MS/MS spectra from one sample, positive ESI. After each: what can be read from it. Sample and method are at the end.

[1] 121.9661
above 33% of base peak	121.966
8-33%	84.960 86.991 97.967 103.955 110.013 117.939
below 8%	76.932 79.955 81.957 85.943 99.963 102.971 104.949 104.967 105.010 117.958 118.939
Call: Precursor loses H2O to 103.955, C2H2O to 79.955. No formula scored well. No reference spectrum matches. Eluted at 0.8 min.

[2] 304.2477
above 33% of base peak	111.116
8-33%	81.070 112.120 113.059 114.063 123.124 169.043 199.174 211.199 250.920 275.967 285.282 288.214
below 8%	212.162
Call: Tentative composition C16H34NO4+. Some main peaks are unassigned, so the spectrum may be mixed. Eluted at 2.6 min.

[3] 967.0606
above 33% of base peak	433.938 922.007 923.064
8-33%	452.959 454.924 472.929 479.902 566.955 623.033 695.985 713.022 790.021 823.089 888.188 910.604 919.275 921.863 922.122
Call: Precursor loses CO2 to 923.064, C2H7N to 922.007. No formula scored well. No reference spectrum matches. Eluted at 2.9 min.

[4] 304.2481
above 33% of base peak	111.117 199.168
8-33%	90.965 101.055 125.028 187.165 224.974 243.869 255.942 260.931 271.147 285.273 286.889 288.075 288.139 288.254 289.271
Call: Tentative composition C16H34NO4+. Some main peaks are unassigned, so the spectrum may be mixed. Eluted at 4.0 min.

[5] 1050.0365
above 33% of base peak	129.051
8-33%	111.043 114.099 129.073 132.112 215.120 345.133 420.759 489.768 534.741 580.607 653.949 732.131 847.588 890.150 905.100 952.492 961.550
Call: No formula scored well. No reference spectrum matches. Eluted at 4.6 min.

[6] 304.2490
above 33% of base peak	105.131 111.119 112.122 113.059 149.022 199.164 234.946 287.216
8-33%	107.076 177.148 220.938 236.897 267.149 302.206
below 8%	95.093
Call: Tentative composition C16H34NO4+. A better scan would help confirm this. Some main peaks are unassigned, so the spectrum may be mixed. Eluted at 6.9 min.

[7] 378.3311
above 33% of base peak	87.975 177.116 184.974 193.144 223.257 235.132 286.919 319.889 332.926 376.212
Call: Tentative composition C22H45NNaO2+. This ion alone may not settle the call. Eluted at 7.4 min.

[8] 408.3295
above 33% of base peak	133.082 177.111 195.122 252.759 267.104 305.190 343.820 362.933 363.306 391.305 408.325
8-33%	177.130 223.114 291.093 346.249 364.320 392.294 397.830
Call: Precursor loses NH3 to 391.305, CH3NO to 363.306. No formula scored well. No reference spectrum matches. Eluted at 7.5 min.

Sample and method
MS platform: maXis
Study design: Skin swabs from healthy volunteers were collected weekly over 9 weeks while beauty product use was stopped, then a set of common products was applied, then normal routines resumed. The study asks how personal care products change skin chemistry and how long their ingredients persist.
Sample metadata: run type: blank; method: C18 positive ESI, maXis Q-TOF
Project: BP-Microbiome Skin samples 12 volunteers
